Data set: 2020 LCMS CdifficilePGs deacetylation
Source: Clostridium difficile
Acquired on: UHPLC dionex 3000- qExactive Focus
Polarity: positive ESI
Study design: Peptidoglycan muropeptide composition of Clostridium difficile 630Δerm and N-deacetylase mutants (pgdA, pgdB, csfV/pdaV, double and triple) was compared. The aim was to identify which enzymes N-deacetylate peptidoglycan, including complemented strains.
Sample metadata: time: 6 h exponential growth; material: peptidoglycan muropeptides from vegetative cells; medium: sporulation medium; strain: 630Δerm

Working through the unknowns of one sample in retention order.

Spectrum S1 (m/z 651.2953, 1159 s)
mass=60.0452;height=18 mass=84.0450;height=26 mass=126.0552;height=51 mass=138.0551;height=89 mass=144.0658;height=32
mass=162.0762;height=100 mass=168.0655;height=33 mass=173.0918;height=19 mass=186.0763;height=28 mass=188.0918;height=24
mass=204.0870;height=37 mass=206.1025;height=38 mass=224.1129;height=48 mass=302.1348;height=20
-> Fragments with one fitting formula: 173.0918 C7H13N2O3+, 144.0658 C6H10NO3+, 138.0551 C7H8NO2+, 126.0552 C6H8NO2+, 84.0450 C4H6NO+, 60.0452 C2H6NO+. Possible markers: 84.0450 (glutamate or glutamine fragment). Formula: undetermined. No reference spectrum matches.

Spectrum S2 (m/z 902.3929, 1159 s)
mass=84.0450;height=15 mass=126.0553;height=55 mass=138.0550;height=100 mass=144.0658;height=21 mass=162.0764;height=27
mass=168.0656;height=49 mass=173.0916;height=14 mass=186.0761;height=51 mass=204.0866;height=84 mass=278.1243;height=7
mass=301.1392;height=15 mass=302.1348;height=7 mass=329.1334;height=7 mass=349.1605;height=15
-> Fragments with one fitting formula: 162.0764 C6H12NO4+, 144.0658 C6H10NO3+, 138.0550 C7H8NO2+, 126.0553 C6H8NO2+, 84.0450 C4H6NO+. Formula: undetermined. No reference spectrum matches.

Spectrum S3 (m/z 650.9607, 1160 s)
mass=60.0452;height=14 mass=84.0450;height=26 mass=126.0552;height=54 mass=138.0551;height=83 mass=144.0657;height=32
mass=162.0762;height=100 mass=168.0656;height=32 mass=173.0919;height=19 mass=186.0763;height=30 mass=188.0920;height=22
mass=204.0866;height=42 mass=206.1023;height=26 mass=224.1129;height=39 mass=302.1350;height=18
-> Fragments with one fitting formula: 173.0919 C7H13N2O3+, 144.0657 C6H10NO3+, 138.0551 C7H8NO2+, 126.0552 C6H8NO2+, 84.0450 C4H6NO+, 60.0452 C2H6NO+. Possible markers: 84.0450 (glutamate or glutamine fragment). Formula: undetermined. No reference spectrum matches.

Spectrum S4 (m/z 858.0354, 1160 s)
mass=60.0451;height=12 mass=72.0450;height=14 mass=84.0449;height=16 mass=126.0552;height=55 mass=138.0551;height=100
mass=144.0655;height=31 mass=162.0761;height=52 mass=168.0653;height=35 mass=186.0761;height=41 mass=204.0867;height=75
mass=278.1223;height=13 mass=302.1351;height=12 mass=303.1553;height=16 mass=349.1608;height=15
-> Fragments with one fitting formula: 144.0655 C6H10NO3+, 138.0551 C7H8NO2+, 126.0552 C6H8NO2+, 84.0449 C4H6NO+, 72.0450 C3H6NO+, 60.0451 C2H6NO+. Possible markers: 84.0449 (glutamate or glutamine fragment). Formula: undetermined. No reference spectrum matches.

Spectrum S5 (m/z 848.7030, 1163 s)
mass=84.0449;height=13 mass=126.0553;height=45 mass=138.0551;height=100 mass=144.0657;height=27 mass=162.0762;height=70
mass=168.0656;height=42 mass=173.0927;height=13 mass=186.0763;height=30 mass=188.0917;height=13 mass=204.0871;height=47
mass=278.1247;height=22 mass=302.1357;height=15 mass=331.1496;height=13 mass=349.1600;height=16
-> Fragments with one fitting formula: 173.0927 C7H13N2O3+, 168.0656 C8H10NO3+, 144.0657 C6H10NO3+, 138.0551 C7H8NO2+, 126.0553 C6H8NO2+, 84.0449 C4H6NO+. Formula: undetermined. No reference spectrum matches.

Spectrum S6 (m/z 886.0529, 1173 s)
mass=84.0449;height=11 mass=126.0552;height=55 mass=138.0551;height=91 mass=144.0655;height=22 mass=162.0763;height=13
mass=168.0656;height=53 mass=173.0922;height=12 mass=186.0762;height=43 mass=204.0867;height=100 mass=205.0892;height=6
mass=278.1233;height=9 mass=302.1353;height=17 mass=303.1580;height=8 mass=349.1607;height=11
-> Fragments with one fitting formula: 173.0922 C7H13N2O3+, 168.0656 C8H10NO3+, 144.0655 C6H10NO3+, 138.0551 C7H8NO2+, 126.0552 C6H8NO2+, 84.0449 C4H6NO+. Formula: undetermined. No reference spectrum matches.

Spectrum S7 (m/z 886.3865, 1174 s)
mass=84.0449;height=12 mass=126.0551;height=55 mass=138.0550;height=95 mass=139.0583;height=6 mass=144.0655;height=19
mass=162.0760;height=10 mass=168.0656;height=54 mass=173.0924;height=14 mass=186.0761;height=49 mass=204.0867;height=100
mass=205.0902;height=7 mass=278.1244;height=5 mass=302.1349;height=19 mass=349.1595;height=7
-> Fragments with one fitting formula: 173.0924 C7H13N2O3+, 168.0656 C8H10NO3+, 144.0655 C6H10NO3+, 138.0550 C7H8NO2+, 126.0551 C6H8NO2+, 84.0449 C4H6NO+. Formula: undetermined. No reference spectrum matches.

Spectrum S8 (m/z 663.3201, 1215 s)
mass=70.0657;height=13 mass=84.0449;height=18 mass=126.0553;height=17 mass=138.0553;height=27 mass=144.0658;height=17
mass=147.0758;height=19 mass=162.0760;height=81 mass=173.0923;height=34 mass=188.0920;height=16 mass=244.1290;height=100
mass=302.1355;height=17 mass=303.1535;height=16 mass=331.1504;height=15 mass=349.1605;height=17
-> Fragments with one fitting formula: 173.0923 C7H13N2O3+, 144.0658 C6H10NO3+, 138.0553 C7H8NO2+, 126.0553 C6H8NO2+, 84.0449 C4H6NO+, 70.0657 C4H8N+. Possible markers: 84.0449 (glutamate or glutamine fragment). Formula: undetermined. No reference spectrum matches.

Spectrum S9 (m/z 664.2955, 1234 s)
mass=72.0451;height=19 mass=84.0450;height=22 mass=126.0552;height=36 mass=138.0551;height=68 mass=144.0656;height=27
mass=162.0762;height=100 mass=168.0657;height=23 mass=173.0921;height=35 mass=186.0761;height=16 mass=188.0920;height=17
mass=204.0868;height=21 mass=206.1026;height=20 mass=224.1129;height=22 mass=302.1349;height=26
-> Fragments with one fitting formula: 173.0921 C7H13N2O3+, 168.0657 C8H10NO3+, 144.0656 C6H10NO3+, 138.0551 C7H8NO2+, 126.0552 C6H8NO2+, 84.0450 C4H6NO+, 72.0451 C3H6NO+. Possible markers: 84.0450 (glutamate or glutamine fragment). Ranked ion formulas (unconfirmed): C32H46N3O10S+ (score 0.13, explains 100%). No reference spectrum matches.

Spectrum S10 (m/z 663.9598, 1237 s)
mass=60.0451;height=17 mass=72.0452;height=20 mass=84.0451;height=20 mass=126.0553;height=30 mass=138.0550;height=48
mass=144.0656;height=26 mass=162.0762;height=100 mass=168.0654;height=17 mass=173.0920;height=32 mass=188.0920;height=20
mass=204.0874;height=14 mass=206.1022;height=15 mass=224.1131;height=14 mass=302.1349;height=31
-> Fragments with one fitting formula: 173.0920 C7H13N2O3+, 144.0656 C6H10NO3+, 138.0550 C7H8NO2+, 126.0553 C6H8NO2+, 84.0451 C4H6NO+, 72.0452 C3H6NO+, 60.0451 C2H6NO+. Possible markers: 84.0451 (glutamate or glutamine fragment). Formula: undetermined. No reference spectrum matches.

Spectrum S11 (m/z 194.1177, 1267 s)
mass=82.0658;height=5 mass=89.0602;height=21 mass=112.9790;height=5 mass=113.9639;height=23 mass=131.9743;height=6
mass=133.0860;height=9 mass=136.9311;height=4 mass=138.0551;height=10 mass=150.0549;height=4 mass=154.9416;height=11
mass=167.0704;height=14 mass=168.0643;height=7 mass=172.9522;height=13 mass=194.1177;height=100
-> Tentative composition C11H16NO2+.

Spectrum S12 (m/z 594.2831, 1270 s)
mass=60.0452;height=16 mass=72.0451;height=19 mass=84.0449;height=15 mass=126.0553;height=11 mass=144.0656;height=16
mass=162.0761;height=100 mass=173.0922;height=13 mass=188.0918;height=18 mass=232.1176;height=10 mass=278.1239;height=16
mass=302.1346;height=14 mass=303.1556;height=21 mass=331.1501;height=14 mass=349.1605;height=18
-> Fragments with one fitting formula: 173.0922 C7H13N2O3+, 144.0656 C6H10NO3+, 126.0553 C6H8NO2+, 84.0449 C4H6NO+, 72.0451 C3H6NO+. Possible markers: 84.0449 (glutamate or glutamine fragment). Formula: undetermined. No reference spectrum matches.

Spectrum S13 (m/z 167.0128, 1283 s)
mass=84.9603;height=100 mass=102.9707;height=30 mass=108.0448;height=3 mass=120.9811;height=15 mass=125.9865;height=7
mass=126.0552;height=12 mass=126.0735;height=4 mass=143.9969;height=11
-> Probably not a sample metabolite as such: calcium adduct ion, CaC5H7N2O2+.

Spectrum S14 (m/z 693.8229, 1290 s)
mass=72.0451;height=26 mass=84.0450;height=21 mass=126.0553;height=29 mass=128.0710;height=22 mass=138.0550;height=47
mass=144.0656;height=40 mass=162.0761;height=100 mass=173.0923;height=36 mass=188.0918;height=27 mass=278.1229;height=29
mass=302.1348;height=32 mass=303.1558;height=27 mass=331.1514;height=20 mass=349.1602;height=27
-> Fragments with one fitting formula: 173.0923 C7H13N2O3+, 144.0656 C6H10NO3+, 138.0550 C7H8NO2+, 128.0710 C6H10NO2+, 126.0553 C6H8NO2+, 84.0450 C4H6NO+, 72.0451 C3H6NO+. Possible markers: 84.0450 (glutamate or glutamine fragment). Formula: undetermined. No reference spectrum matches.

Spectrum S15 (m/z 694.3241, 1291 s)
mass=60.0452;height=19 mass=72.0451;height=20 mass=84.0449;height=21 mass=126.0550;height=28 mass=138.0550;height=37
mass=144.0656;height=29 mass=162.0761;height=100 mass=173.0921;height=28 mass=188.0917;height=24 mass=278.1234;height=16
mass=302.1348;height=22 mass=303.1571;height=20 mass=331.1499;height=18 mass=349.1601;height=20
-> Fragments with one fitting formula: 173.0921 C7H13N2O3+, 144.0656 C6H10NO3+, 138.0550 C7H8NO2+, 126.0550 C6H8NO2+, 84.0449 C4H6NO+, 72.0451 C3H6NO+. Possible markers: 84.0449 (glutamate or glutamine fragment). Formula: undetermined. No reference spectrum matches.
